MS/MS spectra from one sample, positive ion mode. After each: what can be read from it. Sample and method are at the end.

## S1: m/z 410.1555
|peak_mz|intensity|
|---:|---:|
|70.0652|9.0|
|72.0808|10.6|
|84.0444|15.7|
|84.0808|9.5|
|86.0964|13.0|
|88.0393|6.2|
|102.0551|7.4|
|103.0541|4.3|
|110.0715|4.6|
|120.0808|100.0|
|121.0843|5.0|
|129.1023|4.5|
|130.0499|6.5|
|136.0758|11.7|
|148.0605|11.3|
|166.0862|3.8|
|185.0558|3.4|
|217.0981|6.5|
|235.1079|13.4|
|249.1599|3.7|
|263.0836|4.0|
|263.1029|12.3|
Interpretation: [M+H]+ of C18H23N3O8; probably Asp-Phe-Glu, NC(CC(=O)O)C(=O)NC(Cc1ccccc1)C(=O)NC(CCC(=O)O)C(=O)O or a near isomer. Estimated probability 0.70. Observed at 90 s.
Peaks:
  70.0652 = C4H8N+
  72.0808 = C4H10N+
  84.0444 = C4H6NO+
  84.0808 = C5H10N+
  86.0964 = C5H12N+
  88.0393 = C3H6NO2+
  102.0551 = C4H8NO2+
  103.0541 = C8H7+
  110.0715 = C5H8N3+
  120.0808 = C8H10N+
  129.1023 = C6H13N2O+
  130.0499 = C5H8NO3+
  136.0758 = C8H10NO+
  148.0605 = C5H10NO4+
  217.0981 = C12H13N2O2+ (loss of C6H11NO6)
  235.1079 = C12H15N2O3+ (loss of C6H9NO5)
  263.1029 = C13H15N2O4+ (loss of C5H9NO4)
Possible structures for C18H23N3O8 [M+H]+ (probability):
  Asp-Phe-Glu, NC(CC(=O)O)C(=O)NC(Cc1ccccc1)C(=O)NC(CCC(=O)O)C(=O)O 70%
  none of these 30%

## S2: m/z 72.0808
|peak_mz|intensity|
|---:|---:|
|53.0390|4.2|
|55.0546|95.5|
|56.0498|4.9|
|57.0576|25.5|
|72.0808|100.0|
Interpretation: Composition C4H10N+; not identified further. Possibly formed in the source. Estimated probability 1.00. Observed at 91 s.
Peaks:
  55.0546 = C4H7+ (loss of NH3)
  56.0498 = C3H6N+ (loss of CH4)
  72.0808 = precursor

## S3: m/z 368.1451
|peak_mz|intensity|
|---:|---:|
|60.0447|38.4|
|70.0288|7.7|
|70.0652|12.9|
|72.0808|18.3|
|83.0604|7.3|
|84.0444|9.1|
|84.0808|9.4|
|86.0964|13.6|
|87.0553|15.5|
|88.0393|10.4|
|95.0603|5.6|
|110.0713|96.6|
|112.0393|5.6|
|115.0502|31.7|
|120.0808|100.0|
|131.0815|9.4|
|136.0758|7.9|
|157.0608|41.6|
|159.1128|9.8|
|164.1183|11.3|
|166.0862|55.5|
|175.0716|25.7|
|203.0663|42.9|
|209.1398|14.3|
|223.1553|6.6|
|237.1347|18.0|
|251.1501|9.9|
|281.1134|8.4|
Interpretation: [M+H]+ of C16H21N3O7; probably Ser-Asp-Phe, NC(CO)C(=O)NC(CC(=O)O)C(=O)NC(Cc1ccccc1)C(=O)O or a near isomer. Likely class: Polypeptides. Estimated probability 0.73. Observed at 91 s.
Peaks:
  60.0447 = C2H6NO+
  70.0288 = C3H4NO+
  70.0652 = C4H8N+
  72.0808 = C4H10N+
  83.0604 = C4H7N2+
  84.0444 = C4H6NO+
  84.0808 = C5H10N+
  86.0964 = C5H12N+
  87.0553 = C3H7N2O+
  88.0393 = C3H6NO2+
  95.0603 = C5H7N2+
  110.0713 = C5H8N3+
  112.0393 = C5H6NO2+
  115.0502 = C4H7N2O2+
  120.0808 = C8H10N+
  131.0815 = C5H11N2O2+
  136.0758 = C8H10NO+
  157.0608 = C6H9N2O3+
  159.1128 = C7H15N2O2+
  164.1183 = C9H14N3+
  166.0862 = C9H12NO2+
  175.0716 = C6H11N2O4+ (loss of C10H11NO3)
  203.0663 = C7H11N2O5+ (loss of C9H11NO2)
  281.1134 = C13H17N2O5+ (loss of C3H5NO2)
Possible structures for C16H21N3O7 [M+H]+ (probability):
  Ser-Asp-Phe, NC(CO)C(=O)NC(CC(=O)O)C(=O)NC(Cc1ccccc1)C(=O)O 73%
  none of these 27%

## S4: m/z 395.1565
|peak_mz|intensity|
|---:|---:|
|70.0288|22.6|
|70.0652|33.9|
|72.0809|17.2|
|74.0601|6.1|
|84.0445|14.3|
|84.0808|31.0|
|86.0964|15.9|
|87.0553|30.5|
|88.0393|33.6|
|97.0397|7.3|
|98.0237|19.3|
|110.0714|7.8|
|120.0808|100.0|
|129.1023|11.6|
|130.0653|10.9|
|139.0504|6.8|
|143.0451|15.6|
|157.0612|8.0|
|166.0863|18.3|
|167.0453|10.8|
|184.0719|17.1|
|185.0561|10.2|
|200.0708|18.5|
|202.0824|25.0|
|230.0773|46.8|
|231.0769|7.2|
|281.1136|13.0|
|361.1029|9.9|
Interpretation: [M+H]+ of C17H22N4O7; probably Asn-Asp-Phe, NC(=O)CC(N)C(=O)NC(CC(=O)O)C(=O)NC(Cc1ccccc1)C(=O)O or a near isomer. Likely class: Polypeptides. Estimated probability 0.74. Observed at 91 s.
Peaks:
  70.0288 = C3H4NO+
  70.0652 = C4H8N+
  72.0809 = C4H10N+
  74.0601 = C3H8NO+
  84.0445 = C4H6NO+
  84.0808 = C5H10N+
  86.0964 = C5H12N+
  87.0553 = C3H7N2O+
  88.0393 = C3H6NO2+
  97.0397 = C4H5N2O+
  98.0237 = C4H4NO2+
  110.0714 = C5H8N3+
  120.0808 = C8H10N+
  129.1023 = C6H13N2O+
  130.0653 = C9H8N+
  139.0504 = C6H7N2O2+
  143.0451 = C5H7N2O3+
  157.0612 = C6H9N2O3+
  166.0863 = C9H12NO2+
  167.0453 = C7H7N2O3+
  184.0719 = C7H10N3O3+
  185.0561 = C7H9N2O4+
  200.0708 = C12H10NO2+ (loss of C5H13N3O5)
  202.0824 = C7H12N3O4+ (loss of C10H11NO3)
  230.0773 = C8H12N3O5+ (loss of C9H11NO2)
  231.0769 = C12H11N2O3+ (loss of C5H12N2O4)
  281.1136 = C13H17N2O5+ (loss of C4H6N2O2)
Possible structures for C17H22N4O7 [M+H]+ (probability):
  Asn-Asp-Phe, NC(=O)CC(N)C(=O)NC(CC(=O)O)C(=O)NC(Cc1ccccc1)C(=O)O 74%
  Asp-Asn-Phe, NC(=O)CC(NC(=O)C(N)CC(=O)O)C(=O)NC(Cc1ccccc1)C(=O)O 3%
  none of these 23%

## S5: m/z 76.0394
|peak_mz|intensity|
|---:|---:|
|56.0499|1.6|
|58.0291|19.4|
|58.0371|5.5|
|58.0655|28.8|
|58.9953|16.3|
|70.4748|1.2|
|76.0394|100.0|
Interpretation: Likely formula C2H5NO2 ([M+H]+, ion C2H6NO2+). Observed at 92 s.

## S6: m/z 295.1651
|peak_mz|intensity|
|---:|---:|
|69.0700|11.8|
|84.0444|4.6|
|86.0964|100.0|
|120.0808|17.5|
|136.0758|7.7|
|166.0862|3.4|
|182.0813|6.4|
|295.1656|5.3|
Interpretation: [M+H]+ of C15H22N2O4; a weak lead is H-Leu-Tyr-OH, CC(C)CC(N)C(=O)NC(Cc1ccc(O)cc1)C(=O)O or something close to it. Likely class: Carboxylic acids and derivatives. Estimated probability 0.55. Observed at 93 s.
Peaks:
  69.0700 = C5H9+
  84.0444 = C4H6NO+
  86.0964 = C5H12N+
  120.0808 = C8H10N+ (loss of C7H13NO4)
  136.0758 = C8H10NO+ (loss of C7H13NO3)
  182.0813 = C9H12NO3+ (loss of C6H11NO)
  295.1656 = precursor
Possible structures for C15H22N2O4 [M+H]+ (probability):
  H-Leu-Tyr-OH, CC(C)CC(N)C(=O)NC(Cc1ccc(O)cc1)C(=O)O 55%
  Ile-Tyr, CCC(C)C(N)C(=O)NC(Cc1ccc(O)cc1)C(=O)O 11%
  none of these 34%

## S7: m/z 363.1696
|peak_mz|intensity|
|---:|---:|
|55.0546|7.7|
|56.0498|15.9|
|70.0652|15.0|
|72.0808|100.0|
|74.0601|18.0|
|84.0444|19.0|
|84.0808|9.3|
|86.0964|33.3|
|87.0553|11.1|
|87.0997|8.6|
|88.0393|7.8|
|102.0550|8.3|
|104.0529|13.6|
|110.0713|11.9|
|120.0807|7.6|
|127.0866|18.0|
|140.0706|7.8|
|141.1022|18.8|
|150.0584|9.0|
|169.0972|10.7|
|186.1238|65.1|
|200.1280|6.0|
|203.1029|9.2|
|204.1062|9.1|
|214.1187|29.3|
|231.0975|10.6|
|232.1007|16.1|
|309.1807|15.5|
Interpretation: [M+H]+ of C14H26N4O5S; a weak lead is Asn-Val-Met, CSCCC(NC(=O)C(NC(=O)C(N)CC(N)=O)C(C)C)C(=O)O or something close to it. Likely class: Polypeptides. Estimated probability 0.61. Observed at 93 s.
Peaks:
  55.0546 = C4H7+
  56.0498 = C3H6N+
  70.0652 = C4H8N+
  72.0808 = C4H10N+
  74.0601 = C3H8NO+
  84.0444 = C4H6NO+
  84.0808 = C5H10N+
  86.0964 = C5H12N+
  87.0553 = C3H7N2O+
  88.0393 = C3H6NO2+
  102.0550 = C4H8NO2+
  104.0529 = C4H10NS+
  110.0713 = C5H8N3+
  120.0807 = C8H10N+
  127.0866 = C6H11N2O+
  140.0706 = C7H10NO2+
  141.1022 = C7H13N2O+
  150.0584 = C5H12NO2S+
  169.0972 = C8H13N2O2+ (loss of C6H14N2O3S)
  186.1238 = C8H16N3O2+ (loss of C6H11NO3S)
  200.1280 = C10H18NO3+ (loss of C4H9N3O2S)
  203.1029 = C8H15N2O4+ (loss of C6H12N2OS)
  204.1062 = C9H18NO2S+ (loss of C5H9N3O3)
  214.1187 = C9H16N3O3+ (loss of C5H11NO2S)
  231.0975 = C9H15N2O5+ (loss of C5H12N2S)
  232.1007 = C10H18NO3S+ (loss of C4H9N3O2)
Possible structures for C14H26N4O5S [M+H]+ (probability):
  Asn-Val-Met, CSCCC(NC(=O)C(NC(=O)C(N)CC(N)=O)C(C)C)C(=O)O 61%
  none of these 39%

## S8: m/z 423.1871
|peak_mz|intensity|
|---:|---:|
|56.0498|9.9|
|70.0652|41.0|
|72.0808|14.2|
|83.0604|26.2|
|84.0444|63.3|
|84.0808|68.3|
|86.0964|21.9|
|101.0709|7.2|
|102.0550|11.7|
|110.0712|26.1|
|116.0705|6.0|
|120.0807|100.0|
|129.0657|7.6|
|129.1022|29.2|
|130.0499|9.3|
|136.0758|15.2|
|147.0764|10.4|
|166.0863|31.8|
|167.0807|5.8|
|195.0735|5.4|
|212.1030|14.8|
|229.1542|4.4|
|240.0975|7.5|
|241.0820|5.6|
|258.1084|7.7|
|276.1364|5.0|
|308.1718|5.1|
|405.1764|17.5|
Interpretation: Likely formula C19H26N4O7 ([M+H]+, ion C19H27N4O7+). This scan alone may not settle the call. Estimated probability 0.87. Observed at 94 s.
Peaks:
  56.0498 = C3H6N+
  70.0652 = C4H8N+
  72.0808 = C4H10N+
  83.0604 = C4H7N2+
  84.0444 = C4H6NO+
  84.0808 = C5H10N+
  86.0964 = C5H12N+
  101.0709 = C4H9N2O+
  102.0550 = C4H8NO2+
  110.0712 = C5H8N3+
  116.0705 = C5H10NO2+
  120.0807 = C8H10N+
  129.0657 = C5H9N2O2+
  129.1022 = C6H13N2O+
  130.0499 = C5H8NO3+
  136.0758 = C8H10NO+
  147.0764 = C5H11N2O3+
  166.0863 = C9H12NO2+
  167.0807 = C8H11N2O2+
  212.1030 = C9H14N3O3+
  229.1542 = C11H21N2O3+ (loss of C8H6N2O4)
  240.0975 = C10H14N3O4+ (loss of C9H13NO3)
  241.0820 = C10H13N2O5+ (loss of C9H14N2O2)
  258.1084 = C10H16N3O5+ (loss of C9H11NO2)
  405.1764 = C19H25N4O6+ (loss of H2O)
Possible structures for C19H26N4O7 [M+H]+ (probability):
  Gln-Glu-Phe, NC(=O)CCC(N)C(=O)NC(CCC(=O)O)C(=O)NC(Cc1ccccc1)C(=O)O 22%
  Glu-Gln-Phe, NC(=O)CCC(NC(=O)C(N)CCC(=O)O)C(=O)NC(Cc1ccccc1)C(=O)O 8%
  none of these 70%

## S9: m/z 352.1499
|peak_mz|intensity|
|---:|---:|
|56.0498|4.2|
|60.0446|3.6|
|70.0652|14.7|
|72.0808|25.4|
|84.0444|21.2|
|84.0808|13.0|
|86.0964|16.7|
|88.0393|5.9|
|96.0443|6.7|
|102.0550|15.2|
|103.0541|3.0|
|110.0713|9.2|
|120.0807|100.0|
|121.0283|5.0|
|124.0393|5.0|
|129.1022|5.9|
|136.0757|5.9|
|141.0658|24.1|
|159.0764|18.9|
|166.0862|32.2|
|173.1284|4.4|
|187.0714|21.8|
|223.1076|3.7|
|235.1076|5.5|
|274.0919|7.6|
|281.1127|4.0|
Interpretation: [M+H]+ of C16H21N3O6; a weak lead is Ala-Asp-Phe, CC(N)C(=O)NC(CC(=O)O)C(=O)NC(Cc1ccccc1)C(=O)O or something close to it. Estimated probability 0.65. Observed at 94 s.
Peaks:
  56.0498 = C3H6N+
  70.0652 = C4H8N+
  72.0808 = C4H10N+
  84.0444 = C4H6NO+
  84.0808 = C5H10N+
  86.0964 = C5H12N+
  88.0393 = C3H6NO2+
  96.0443 = C5H6NO+
  102.0550 = C4H8NO2+
  110.0713 = C5H8N3+
  120.0807 = C8H10N+
  121.0283 = C7H5O2+
  124.0393 = C6H6NO2+
  129.1022 = C6H13N2O+
  136.0757 = C8H10NO+
  141.0658 = C6H9N2O2+
  159.0764 = C6H11N2O3+ (loss of C10H11NO3)
  166.0862 = C9H12NO2+ (loss of C7H10N2O4)
  173.1284 = C8H17N2O2+ (loss of C8H5NO4)
  187.0714 = C7H11N2O4+ (loss of C9H11NO2)
  235.1076 = C12H15N2O3+ (loss of C4H7NO3)
Possible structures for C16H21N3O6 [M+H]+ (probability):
  Ala-Asp-Phe, CC(N)C(=O)NC(CC(=O)O)C(=O)NC(Cc1ccccc1)C(=O)O 65%
  none of these 35%

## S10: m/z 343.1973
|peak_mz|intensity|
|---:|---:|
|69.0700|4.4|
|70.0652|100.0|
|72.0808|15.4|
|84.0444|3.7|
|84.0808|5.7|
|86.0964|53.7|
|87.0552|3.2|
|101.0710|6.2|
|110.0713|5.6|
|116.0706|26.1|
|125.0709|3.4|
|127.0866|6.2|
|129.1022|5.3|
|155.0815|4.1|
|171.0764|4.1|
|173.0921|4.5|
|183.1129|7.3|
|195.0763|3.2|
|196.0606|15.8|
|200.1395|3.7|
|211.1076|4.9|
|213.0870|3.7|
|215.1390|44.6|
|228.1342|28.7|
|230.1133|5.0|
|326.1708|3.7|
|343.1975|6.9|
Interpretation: [M+H]+ of C15H26N4O5; a weak lead is Leu-Asn-Pro, CC(C)CC(N)C(=O)NC(CC(N)=O)C(=O)N1CCCC1C(=O)O or something close to it. Estimated probability 0.51. Observed at 95 s.
Peaks:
  69.0700 = C5H9+
  70.0652 = C4H8N+
  72.0808 = C4H10N+
  84.0808 = C5H10N+
  86.0964 = C5H12N+
  101.0710 = C4H9N2O+
  110.0713 = C5H8N3+
  116.0706 = C5H10NO2+
  127.0866 = C6H11N2O+
  129.1022 = C6H13N2O+
  155.0815 = C7H11N2O2+ (loss of C8H16N2O3)
  171.0764 = C7H11N2O3+ (loss of C8H16N2O2)
  173.0921 = C7H13N2O3+ (loss of C8H14N2O2)
  183.1129 = C9H15N2O2+ (loss of C6H12N2O3)
  196.0606 = C9H10NO4+ (loss of C6H17N3O)
  211.1076 = C10H15N2O3+ (loss of C5H12N2O2)
  215.1390 = C10H19N2O3+ (loss of C5H8N2O2)
  228.1342 = C10H18N3O3+ (loss of C5H9NO2)
  230.1133 = C9H16N3O4+ (loss of C6H11NO)
  343.1975 = precursor
Possible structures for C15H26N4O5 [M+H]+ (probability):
  Leu-Asn-Pro, CC(C)CC(N)C(=O)NC(CC(N)=O)C(=O)N1CCCC1C(=O)O 38%
  Ile-Asn-Pro, CCC(C)C(N)C(=O)NC(CC(N)=O)C(=O)N1CCCC1C(=O)O 7%
  none of these 55%

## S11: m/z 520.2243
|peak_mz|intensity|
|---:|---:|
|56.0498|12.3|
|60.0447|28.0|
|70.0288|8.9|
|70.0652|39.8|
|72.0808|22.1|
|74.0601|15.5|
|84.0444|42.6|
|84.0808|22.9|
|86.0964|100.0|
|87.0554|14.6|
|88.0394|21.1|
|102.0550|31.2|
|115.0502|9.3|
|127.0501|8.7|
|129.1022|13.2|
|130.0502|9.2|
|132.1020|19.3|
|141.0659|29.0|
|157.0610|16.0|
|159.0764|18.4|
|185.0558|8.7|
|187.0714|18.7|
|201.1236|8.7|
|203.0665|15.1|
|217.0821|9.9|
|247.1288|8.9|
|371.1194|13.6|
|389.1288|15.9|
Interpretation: By mass alone: 159.0764 C6H11N2O3+, 157.0610 C6H9N2O3+, 141.0659 C6H9N2O2+, 132.1020 C6H14NO2+, 130.0502 C5H8NO3+, 129.1022 C6H13N2O+, 127.0501 C5H7N2O2+, 115.0502 C4H7N2O2+, 102.0550 C4H8NO2+, 88.0394 C3H6NO2+, 87.0554 C3H7N2O+, 86.0964 C5H12N+, 84.0808 C5H10N+, 84.0444 C4H6NO+, 74.0601 C3H8NO+, 72.0808 C4H10N+, 70.0652 C4H8N+, 70.0288 C3H4NO+, 60.0447 C2H6NO+, 56.0498 C3H6N+. Ranked ion formulas (unconfirmed): C29H31FN3O5+, score 0.17. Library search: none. Observed at 96 s.

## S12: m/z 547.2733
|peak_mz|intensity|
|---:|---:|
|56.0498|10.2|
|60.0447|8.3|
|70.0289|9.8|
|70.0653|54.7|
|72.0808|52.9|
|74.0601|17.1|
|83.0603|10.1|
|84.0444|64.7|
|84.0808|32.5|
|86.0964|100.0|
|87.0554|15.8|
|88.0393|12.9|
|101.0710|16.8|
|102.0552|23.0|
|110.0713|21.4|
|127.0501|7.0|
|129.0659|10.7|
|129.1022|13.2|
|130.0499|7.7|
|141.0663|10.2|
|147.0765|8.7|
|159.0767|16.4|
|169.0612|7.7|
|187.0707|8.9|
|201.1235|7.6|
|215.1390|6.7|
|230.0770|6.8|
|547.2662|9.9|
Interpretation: Ion formula probably C22H39N6O10+. Estimated probability 0.55. Observed at 96 s.
Peaks:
  56.0498 = C3H6N+
  60.0447 = C2H6NO+
  70.0289 = C3H4NO+
  70.0653 = C4H8N+
  72.0808 = C4H10N+
  74.0601 = C3H8NO+
  83.0603 = C4H7N2+
  84.0444 = C4H6NO+
  84.0808 = C5H10N+
  86.0964 = C5H12N+
  87.0554 = C3H7N2O+
  88.0393 = C3H6NO2+
  101.0710 = C4H9N2O+
  102.0552 = C4H8NO2+
  110.0713 = C5H8N3+
  127.0501 = C5H7N2O2+
  129.0659 = C5H9N2O2+
  129.1022 = C6H13N2O+
  130.0499 = C5H8NO3+
  141.0663 = C6H9N2O2+
  147.0765 = C5H11N2O3+
  159.0767 = C6H11N2O3+
  169.0612 = C7H9N2O3+
  187.0707 = C7H11N2O4+
  201.1235 = C9H17N2O3+
  215.1390 = C10H19N2O3+
  230.0770 = C8H12N3O5+
  547.2662 = precursor

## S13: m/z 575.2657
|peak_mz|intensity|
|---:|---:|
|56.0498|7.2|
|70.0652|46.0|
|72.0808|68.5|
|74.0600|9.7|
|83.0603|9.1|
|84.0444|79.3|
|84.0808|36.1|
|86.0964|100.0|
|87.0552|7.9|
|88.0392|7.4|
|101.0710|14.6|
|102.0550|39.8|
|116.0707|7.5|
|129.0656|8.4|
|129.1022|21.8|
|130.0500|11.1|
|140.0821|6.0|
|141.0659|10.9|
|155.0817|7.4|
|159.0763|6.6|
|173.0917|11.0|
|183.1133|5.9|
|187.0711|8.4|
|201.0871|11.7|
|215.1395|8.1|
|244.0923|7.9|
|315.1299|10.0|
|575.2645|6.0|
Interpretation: Ranked ion formulas (unconfirmed): C22H43N2O15+, score 0.88. Assuming C22H43N2O15+: peaks explained: 215.1395 C10H19N2O3+, 201.0871 C8H13N2O4+, 187.0711 C7H11N2O4+, 183.1133 C9H15N2O2+, 173.0917 C7H13N2O3+, 159.0763 C6H11N2O3+, 155.0817 C7H11N2O2+, 141.0659 C6H9N2O2+, 130.0500 C5H8NO3+, 129.1022 C6H13N2O+, 129.0656 C5H9N2O2+, 116.0707 C5H10NO2+, 102.0550 C4H8NO2+, 101.0710 C4H9N2O+, 88.0392 C3H6NO2+, 87.0552 C3H7N2O+, 86.0964 C5H12N+, 84.0808 C5H10N+, 84.0444 C4H6NO+, 83.0603 C4H7N2+, 74.0600 C3H8NO+, 72.0808 C4H10N+, 70.0652 C4H8N+, 56.0498 C3H6N+. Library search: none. Observed at 97 s.

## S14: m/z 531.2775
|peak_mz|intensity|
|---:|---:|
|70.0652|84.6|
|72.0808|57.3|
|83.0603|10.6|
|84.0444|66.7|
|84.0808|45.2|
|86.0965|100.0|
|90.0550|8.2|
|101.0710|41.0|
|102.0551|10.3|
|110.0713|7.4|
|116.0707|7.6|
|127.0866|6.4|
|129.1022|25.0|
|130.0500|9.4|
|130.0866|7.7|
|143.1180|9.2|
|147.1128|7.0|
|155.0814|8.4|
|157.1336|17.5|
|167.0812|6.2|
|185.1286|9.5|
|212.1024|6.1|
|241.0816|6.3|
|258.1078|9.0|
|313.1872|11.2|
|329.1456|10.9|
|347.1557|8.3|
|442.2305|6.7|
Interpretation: Ion formula probably C22H39N6O9+. Another ion of the same compound would help confirm this. Estimated probability 0.79. Observed at 98 s.
Peaks:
  70.0652 = C4H8N+
  72.0808 = C4H10N+
  83.0603 = C4H7N2+
  84.0444 = C4H6NO+
  84.0808 = C5H10N+
  86.0965 = C5H12N+
  90.0550 = C3H8NO2+
  101.0710 = C4H9N2O+
  102.0551 = C4H8NO2+
  110.0713 = C5H8N3+
  116.0707 = C5H10NO2+
  127.0866 = C6H11N2O+
  129.1022 = C6H13N2O+
  130.0500 = C5H8NO3+
  130.0866 = C6H12NO2+
  143.1180 = C7H15N2O+
  147.1128 = C6H15N2O2+
  155.0814 = C7H11N2O2+
  157.1336 = C8H17N2O+
  167.0812 = C8H11N2O2+
  185.1286 = C9H17N2O2+
  212.1024 = C9H14N3O3+
  241.0816 = C10H13N2O5+
  258.1078 = C10H16N3O5+
  313.1872 = C14H25N4O4+
  329.1456 = C13H21N4O6+
  347.1557 = C13H23N4O7+ (loss of C9H16N2O2)
  442.2305 = C19H32N5O7+ (loss of C3H7NO2)

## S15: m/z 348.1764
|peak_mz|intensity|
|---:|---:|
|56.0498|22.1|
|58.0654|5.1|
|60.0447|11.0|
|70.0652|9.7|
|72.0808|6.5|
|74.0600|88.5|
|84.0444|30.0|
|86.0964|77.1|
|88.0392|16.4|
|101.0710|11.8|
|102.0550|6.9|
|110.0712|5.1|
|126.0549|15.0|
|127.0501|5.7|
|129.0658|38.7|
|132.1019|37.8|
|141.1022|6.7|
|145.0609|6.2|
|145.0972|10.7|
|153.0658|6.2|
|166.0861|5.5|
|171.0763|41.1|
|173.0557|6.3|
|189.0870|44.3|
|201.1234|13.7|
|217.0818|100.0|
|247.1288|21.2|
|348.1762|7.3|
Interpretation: [M+H]+ of C14H25N3O7; a weak lead is Thr-Asp-Ile, CCC(C)C(NC(=O)C(CC(=O)O)NC(=O)C(N)C(C)O)C(=O)O or something close to it. Likely class: Polypeptides. Estimated probability 0.52. Observed at 99 s.
Peaks:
  56.0498 = C3H6N+
  58.0654 = C3H8N+
  60.0447 = C2H6NO+
  70.0652 = C4H8N+
  72.0808 = C4H10N+
  74.0600 = C3H8NO+
  84.0444 = C4H6NO+
  86.0964 = C5H12N+
  88.0392 = C3H6NO2+
  101.0710 = C4H9N2O+
  102.0550 = C4H8NO2+
  110.0712 = C5H8N3+
  126.0549 = C6H8NO2+
  127.0501 = C5H7N2O2+
  129.0658 = C5H9N2O2+
  132.1019 = C6H14NO2+
  141.1022 = C7H13N2O+
  145.0609 = C5H9N2O3+
  145.0972 = C6H13N2O2+
  153.0658 = C7H9N2O2+ (loss of C7H17NO5)
  166.0861 = C9H12NO2+ (loss of C5H14N2O5)
  171.0763 = C7H11N2O3+ (loss of C7H15NO4)
  173.0557 = C6H9N2O4+ (loss of C8H17NO3)
  189.0870 = C7H13N2O4+ (loss of C7H13NO3)
  201.1234 = C9H17N2O3+ (loss of C5H9NO4)
  217.0818 = C8H13N2O5+ (loss of C6H13NO2)
  247.1288 = C10H19N2O5+ (loss of C4H7NO2)
  348.1762 = precursor
Possible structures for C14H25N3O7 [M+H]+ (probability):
  Thr-Asp-Ile, CCC(C)C(NC(=O)C(CC(=O)O)NC(=O)C(N)C(C)O)C(=O)O 29%
  Thr-Asp-Leu, CC(C)CC(NC(=O)C(CC(=O)O)NC(=O)C(N)C(C)O)C(=O)O 10%
  none of these 61%

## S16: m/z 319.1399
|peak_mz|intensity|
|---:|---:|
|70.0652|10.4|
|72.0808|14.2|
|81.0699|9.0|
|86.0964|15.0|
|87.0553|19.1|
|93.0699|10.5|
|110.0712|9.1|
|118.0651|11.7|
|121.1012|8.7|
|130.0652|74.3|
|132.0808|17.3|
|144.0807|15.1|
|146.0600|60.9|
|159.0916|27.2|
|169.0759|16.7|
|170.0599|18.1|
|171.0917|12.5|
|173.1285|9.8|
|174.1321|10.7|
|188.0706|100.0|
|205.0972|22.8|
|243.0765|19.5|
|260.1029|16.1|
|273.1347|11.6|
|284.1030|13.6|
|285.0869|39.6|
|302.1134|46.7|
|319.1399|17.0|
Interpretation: [M+H]+ of C15H18N4O4; probably Asn-Trp, NC(=O)CC(N)C(=O)NC(Cc1c[nH]c2ccccc12)C(=O)O or a near isomer. Likely class: Carboxylic acids and derivatives. Estimated probability 0.74. Observed at 100 s.
Peaks:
  70.0652 = C4H8N+
  72.0808 = C4H10N+
  81.0699 = C6H9+
  86.0964 = C5H12N+
  87.0553 = C3H7N2O+
  93.0699 = C7H9+
  110.0712 = C5H8N3+
  118.0651 = C8H8N+
  121.1012 = C9H13+ (loss of C6H6N4O4)
  130.0652 = C9H8N+ (loss of C6H11N3O4)
  132.0808 = C9H10N+ (loss of C6H9N3O4)
  144.0807 = C10H10N+ (loss of C5H9N3O4)
  146.0600 = C9H8NO+ (loss of C6H11N3O3)
  159.0916 = C10H11N2+ (loss of C5H8N2O4)
  169.0759 = C11H9N2+ (loss of C4H10N2O4)
  170.0599 = C11H8NO+ (loss of C4H11N3O3)
  171.0917 = C11H11N2+ (loss of C4H8N2O4)
  188.0706 = C11H10NO2+ (loss of C4H9N3O2)
  205.0972 = C11H13N2O2+ (loss of C4H6N2O2)
  243.0765 = C13H11N2O3+ (loss of C2H8N2O)
  260.1029 = C13H14N3O3+ (loss of C2H5NO)
  273.1347 = C14H17N4O2+ (loss of CH2O2)
  284.1030 = C15H14N3O3+ (loss of H2O + NH3)
  302.1134 = C15H16N3O4+ (loss of NH3)
  319.1399 = precursor
Possible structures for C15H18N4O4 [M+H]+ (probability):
  Asn-Trp, NC(=O)CC(N)C(=O)NC(Cc1c[nH]c2ccccc12)C(=O)O 74%
  none of these 26%

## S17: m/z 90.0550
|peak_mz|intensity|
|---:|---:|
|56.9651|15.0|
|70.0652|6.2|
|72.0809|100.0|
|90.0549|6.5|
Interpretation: Composition C3H8NO2+; not identified further. Much of the strong signal is not assigned to this ion. Observed at 100 s.

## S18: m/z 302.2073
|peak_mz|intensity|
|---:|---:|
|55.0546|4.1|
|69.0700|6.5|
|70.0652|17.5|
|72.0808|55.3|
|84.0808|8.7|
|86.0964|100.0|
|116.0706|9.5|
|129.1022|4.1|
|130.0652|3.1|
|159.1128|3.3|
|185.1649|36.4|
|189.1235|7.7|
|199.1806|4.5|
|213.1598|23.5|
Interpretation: [M+H]+ of C14H27N3O4; a weak lead is Ile-Val-Ala, CCC(C)C(N)C(=O)NC(C(=O)NC(C)C(=O)O)C(C)C or something close to it. Likely class: Polypeptides. Estimated probability 0.51. Observed at 100 s.
Peaks:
  55.0546 = C4H7+
  69.0700 = C5H9+
  70.0652 = C4H8N+
  72.0808 = C4H10N+
  84.0808 = C5H10N+
  86.0964 = C5H12N+
  116.0706 = C5H10NO2+ (loss of C9H18N2O2)
  129.1022 = C6H13N2O+ (loss of C8H15NO3)
  185.1649 = C10H21N2O+ (loss of C4H7NO3)
  189.1235 = C8H17N2O3+ (loss of C6H11NO)
  199.1806 = C11H23N2O+ (loss of C3H5NO3)
  213.1598 = C11H21N2O2+ (loss of C3H7NO2)
Possible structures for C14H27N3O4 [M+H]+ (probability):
  Ile-Val-Ala, CCC(C)C(N)C(=O)NC(C(=O)NC(C)C(=O)O)C(C)C 24%
  Val-Ile-Ala, CCC(C)C(NC(=O)C(N)C(C)C)C(=O)NC(C)C(=O)O 4%
  Leu-Val-Ala, CC(C)CC(N)C(=O)NC(C(=O)NC(C)C(=O)O)C(C)C 3%
  none of these 69%

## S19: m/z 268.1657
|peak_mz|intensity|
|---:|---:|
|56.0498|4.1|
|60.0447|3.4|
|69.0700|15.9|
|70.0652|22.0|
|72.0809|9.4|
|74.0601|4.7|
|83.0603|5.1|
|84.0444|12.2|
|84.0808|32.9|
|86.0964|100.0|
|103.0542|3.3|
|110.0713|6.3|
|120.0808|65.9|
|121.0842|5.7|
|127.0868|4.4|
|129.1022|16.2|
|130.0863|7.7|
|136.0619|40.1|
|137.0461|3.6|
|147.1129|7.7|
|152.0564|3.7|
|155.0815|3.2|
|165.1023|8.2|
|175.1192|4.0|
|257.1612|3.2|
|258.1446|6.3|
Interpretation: Ion formula probably C13H22N3O3+. Another ion of the same compound would help confirm this. Estimated probability 0.81. Observed at 102 s.
Peaks:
  56.0498 = C3H6N+
  69.0700 = C5H9+ (loss of C8H13N3O3)
  70.0652 = C4H8N+ (loss of C9H14N2O3)
  72.0809 = C4H10N+ (loss of C9H12N2O3)
  74.0601 = C3H8NO+ (loss of C10H14N2O2)
  83.0603 = C4H7N2+ (loss of C9H15NO3)
  84.0444 = C4H6NO+ (loss of C9H16N2O2)
  84.0808 = C5H10N+ (loss of C8H12N2O3)
  86.0964 = C5H12N+ (loss of C8H10N2O3)
  110.0713 = C5H8N3+ (loss of C8H14O3)
  120.0808 = C8H10N+ (loss of C5H12N2O3)
  127.0868 = C6H11N2O+ (loss of C7H11NO2)
  129.1022 = C6H13N2O+ (loss of C7H9NO2)
  130.0863 = C6H12NO2+ (loss of C7H10N2O)
  147.1129 = C6H15N2O2+ (loss of C7H7NO)
  165.1023 = C9H13N2O+ (loss of C4H9NO2)

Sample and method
Organism or sample type: Mus musculus
Mass spectrometer: Q Exactive
Study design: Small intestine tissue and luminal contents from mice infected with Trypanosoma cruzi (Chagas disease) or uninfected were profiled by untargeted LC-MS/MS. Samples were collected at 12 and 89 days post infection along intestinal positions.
Treatment: uninfected control
Distance from anus: 50 cm
Time: 89 days post infection
Health: healthy
Material: small intestine tissue
Setting: duodenum
Method: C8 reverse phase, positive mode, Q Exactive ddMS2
Data set: Mice GIMap Small-Intestine Positive
Repository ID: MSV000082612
